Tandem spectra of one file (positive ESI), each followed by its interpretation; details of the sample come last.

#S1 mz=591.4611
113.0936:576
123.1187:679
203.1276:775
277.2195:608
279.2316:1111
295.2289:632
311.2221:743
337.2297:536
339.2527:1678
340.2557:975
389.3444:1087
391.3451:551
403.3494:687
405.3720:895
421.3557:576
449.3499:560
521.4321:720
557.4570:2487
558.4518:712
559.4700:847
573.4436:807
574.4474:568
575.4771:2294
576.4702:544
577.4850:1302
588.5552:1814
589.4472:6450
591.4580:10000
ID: Ion formula probably C36H63O6+. This ion alone may not settle the call. Observed at 338 s.

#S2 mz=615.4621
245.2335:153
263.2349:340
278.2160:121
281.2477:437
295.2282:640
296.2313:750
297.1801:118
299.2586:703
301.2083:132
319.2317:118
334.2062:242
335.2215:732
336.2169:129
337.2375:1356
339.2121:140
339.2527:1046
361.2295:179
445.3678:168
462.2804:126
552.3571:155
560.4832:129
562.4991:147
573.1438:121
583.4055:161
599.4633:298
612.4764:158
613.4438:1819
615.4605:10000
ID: C36H64NaO6+; most likely C36H64O6 as [M+Na]+. No structure assigned. A better scan would help confirm this. Confidence 0.79. Observed at 338 s.
Peaks: 615.4605: C36H64NaO6+ (precursor) | 339.2121: C17H32NaO5+ | 299.2586: C18H35O3+ | 297.1801: C18H26NaO2+ | 295.2282: C18H31O3+

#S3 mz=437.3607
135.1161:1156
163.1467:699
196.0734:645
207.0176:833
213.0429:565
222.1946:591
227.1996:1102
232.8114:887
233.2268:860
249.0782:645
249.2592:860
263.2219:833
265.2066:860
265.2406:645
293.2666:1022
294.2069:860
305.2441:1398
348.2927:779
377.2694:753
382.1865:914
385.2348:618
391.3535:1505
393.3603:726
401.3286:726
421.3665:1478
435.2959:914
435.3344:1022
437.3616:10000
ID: Ion formula probably C27H49O4+. A better scan would help confirm this. Observed at 338 s.

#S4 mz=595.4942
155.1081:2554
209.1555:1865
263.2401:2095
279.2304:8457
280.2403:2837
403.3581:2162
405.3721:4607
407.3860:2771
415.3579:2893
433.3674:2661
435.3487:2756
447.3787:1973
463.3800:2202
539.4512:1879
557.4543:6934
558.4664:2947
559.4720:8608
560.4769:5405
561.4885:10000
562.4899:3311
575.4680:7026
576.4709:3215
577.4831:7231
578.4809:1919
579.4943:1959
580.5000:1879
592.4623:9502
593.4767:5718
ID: Ion formula probably C36H67O6+. Confidence 0.89. Observed at 339 s.
Peaks: 577.4831: C36H65O5+ | 559.4720: C36H63O4+ | 463.3800: C29H51O4+ | 447.3787: C29H51O3+ | 435.3487: C27H47O4+ | 433.3674: C28H49O3+ | 407.3860: C27H51O2+ | 405.3721: C27H49O2+ | 403.3581: C27H47O2+ | 279.2304: C18H31O2+ | 209.1555: C13H21O2+ | 155.1081: C9H15O2+

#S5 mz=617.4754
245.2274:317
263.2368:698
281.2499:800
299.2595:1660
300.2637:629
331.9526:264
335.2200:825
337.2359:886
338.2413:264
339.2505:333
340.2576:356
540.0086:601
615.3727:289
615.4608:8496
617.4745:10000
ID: Ion formula probably C36H66NaO6+. A better scan would help confirm this. Observed at 340 s.

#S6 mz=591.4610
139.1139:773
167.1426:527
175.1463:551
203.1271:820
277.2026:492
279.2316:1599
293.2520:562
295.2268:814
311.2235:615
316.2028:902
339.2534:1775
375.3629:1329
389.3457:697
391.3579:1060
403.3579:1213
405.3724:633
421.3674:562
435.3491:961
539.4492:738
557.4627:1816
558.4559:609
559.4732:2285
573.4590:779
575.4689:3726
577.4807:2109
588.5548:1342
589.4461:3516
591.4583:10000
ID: Ion formula probably C36H63O6+. This ion alone may not settle the call. Observed at 340 s.

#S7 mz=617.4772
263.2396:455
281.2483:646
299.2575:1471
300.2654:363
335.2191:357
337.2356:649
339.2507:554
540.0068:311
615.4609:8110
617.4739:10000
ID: Ion formula probably C36H66NaO6+. A better scan would help confirm this. Observed at 341 s.

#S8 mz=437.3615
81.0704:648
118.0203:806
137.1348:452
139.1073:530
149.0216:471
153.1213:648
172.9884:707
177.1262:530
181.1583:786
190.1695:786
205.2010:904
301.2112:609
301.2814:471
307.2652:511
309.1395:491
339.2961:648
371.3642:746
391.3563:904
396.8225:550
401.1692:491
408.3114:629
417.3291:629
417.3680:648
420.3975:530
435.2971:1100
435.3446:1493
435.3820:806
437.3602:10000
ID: Ion formula probably C27H49O4+. A better scan would help confirm this. Observed at 341 s.

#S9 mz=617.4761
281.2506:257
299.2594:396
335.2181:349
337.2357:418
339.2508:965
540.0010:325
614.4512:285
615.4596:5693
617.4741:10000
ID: C36H66NaO6+; most likely C36H66O6 as [M+Na]+. No structure assigned. Observed at 341 s.

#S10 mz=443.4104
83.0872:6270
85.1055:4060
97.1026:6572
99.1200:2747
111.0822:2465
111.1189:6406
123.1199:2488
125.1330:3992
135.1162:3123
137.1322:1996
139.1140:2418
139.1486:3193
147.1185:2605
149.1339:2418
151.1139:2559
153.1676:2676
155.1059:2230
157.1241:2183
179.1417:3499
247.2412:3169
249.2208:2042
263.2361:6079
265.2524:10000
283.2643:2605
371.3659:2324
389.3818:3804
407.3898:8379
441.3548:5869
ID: Ion formula probably C27H55O4+. A better scan would help confirm this. Confidence 0.78. Observed at 342 s.
Peaks: 407.3898: C27H51O2+ | 389.3818: C27H49O+ | 371.3659: C27H47+ | 283.2643: C18H35O2+ | 179.1417: C12H19O+ | 155.1059: C9H15O2+ | 149.1339: C11H17+ | 147.1185: C11H15+ | 139.1486: C10H19+ | 137.1322: C10H17+ | 135.1162: C10H15+ | 125.1330: C9H17+ | 111.0822: C7H11O+ | 97.1026: C7H13+ | 83.0872: C6H11+

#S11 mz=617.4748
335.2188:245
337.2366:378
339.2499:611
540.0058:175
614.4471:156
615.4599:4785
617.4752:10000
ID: C36H66NaO6+; most likely C36H66O6 as [M+Na]+. No structure assigned. Observed at 342 s.

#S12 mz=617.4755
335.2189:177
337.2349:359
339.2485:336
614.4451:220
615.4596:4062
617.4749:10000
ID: C36H66NaO6+; most likely C36H66O6 as [M+Na]+. No structure assigned. Observed at 343 s.

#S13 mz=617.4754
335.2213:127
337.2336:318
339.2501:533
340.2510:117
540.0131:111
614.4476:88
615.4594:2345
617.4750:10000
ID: C36H66NaO6+; most likely C36H66O6 as [M+Na]+. No structure assigned. Observed at 344 s.

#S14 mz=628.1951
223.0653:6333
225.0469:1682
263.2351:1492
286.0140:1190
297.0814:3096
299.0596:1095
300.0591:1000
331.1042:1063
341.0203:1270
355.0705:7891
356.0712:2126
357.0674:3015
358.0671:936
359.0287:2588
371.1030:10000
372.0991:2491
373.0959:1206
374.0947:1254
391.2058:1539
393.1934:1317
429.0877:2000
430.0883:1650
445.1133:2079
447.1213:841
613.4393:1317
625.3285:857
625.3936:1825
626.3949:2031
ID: Reads as siloxane background ion. Confidence 0.95. Observed at 344 s.

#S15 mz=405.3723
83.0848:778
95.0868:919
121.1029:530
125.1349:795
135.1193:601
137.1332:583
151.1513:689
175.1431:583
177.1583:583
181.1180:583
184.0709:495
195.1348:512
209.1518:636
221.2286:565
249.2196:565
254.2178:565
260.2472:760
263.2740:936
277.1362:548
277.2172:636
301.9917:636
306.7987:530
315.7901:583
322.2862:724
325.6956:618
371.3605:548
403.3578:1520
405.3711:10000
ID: Formula candidates: C27H49O2+ (score 0.53, explains 57%). If C27H49O2+: peaks explained: 277.2172 C18H29O2+, 263.2740 C19H35+, 249.2196 C17H29O+, 221.2286 C16H29+, 209.1518 C13H21O2+, 137.1332 C10H17+, 121.1029 C9H13+, 95.0868 C7H11+, 83.0848 C6H11+. Observed at 344 s.

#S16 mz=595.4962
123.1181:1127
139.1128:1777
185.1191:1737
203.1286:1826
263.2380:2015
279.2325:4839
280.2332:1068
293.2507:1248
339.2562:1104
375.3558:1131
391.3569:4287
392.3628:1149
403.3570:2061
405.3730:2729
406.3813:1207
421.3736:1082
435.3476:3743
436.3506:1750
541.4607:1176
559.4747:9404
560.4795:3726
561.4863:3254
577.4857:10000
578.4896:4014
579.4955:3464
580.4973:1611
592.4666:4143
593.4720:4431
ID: Ion formula probably C36H67O6+. Confidence 0.55. Observed at 348 s.
Peaks: 577.4857: C36H65O5+ | 559.4747: C36H63O4+ | 541.4607: C36H61O3+ | 435.3476: C27H47O4+ | 405.3730: C27H49O2+ | 403.3570: C27H47O2+ | 391.3569: C26H47O2+ | 339.2562: C20H35O4+ | 293.2507: C19H33O2+ | 279.2325: C18H31O2+ | 263.2380: C18H31O+ | 203.1286: C10H19O4+ | 185.1191: C10H17O3+ | 139.1128: C9H15O+ | 123.1181: C9H15+

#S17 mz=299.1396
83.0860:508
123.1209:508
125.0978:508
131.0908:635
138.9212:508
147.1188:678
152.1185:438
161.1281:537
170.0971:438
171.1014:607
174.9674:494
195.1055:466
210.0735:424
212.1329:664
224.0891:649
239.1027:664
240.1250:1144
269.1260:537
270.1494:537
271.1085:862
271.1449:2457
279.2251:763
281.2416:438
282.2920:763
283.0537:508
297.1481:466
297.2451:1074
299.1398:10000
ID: Ion formula C17H19N2O3+; adduct and structure open. A better scan would help confirm this. Observed at 348 s.

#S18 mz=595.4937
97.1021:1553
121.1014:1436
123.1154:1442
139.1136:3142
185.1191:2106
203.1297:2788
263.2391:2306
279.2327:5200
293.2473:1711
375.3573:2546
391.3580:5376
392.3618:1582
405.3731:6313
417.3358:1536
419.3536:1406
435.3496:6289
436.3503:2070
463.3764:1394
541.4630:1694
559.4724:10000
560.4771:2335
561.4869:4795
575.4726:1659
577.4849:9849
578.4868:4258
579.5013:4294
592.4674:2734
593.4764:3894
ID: Ion formula probably C36H67O6+. Confidence 0.55. Observed at 350 s.
Peaks: 577.4849: C36H65O5+ | 559.4724: C36H63O4+ | 541.4630: C36H61O3+ | 463.3764: C29H51O4+ | 435.3496: C27H47O4+ | 419.3536: C27H47O3+ | 405.3731: C27H49O2+ | 391.3580: C26H47O2+ | 293.2473: C19H33O2+ | 279.2327: C18H31O2+ | 263.2391: C18H31O+ | 203.1297: C10H19O4+ | 185.1191: C10H17O3+ | 123.1154: C9H15+ | 121.1014: C9H13+ | 97.1021: C7H13+

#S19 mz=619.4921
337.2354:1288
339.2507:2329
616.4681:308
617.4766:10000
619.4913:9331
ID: Ion formula probably C36H68NaO6+. This ion alone may not settle the call. Observed at 351 s.

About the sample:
Organism or sample type: Homo sapiens
Mass spectrometer: maXis
Preparation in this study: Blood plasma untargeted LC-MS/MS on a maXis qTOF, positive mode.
Time: 480 min after dosing
Material: blood plasma
Clinical group: after antibiotics
Treatment: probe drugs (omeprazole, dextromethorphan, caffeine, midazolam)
Method: LC-MS/MS positive mode maXis
Project: INN - Drug Metabolism Blood
Tags: blood, human, mass spectrometry, metabolomics, untargeted, drug metabolism
MassIVE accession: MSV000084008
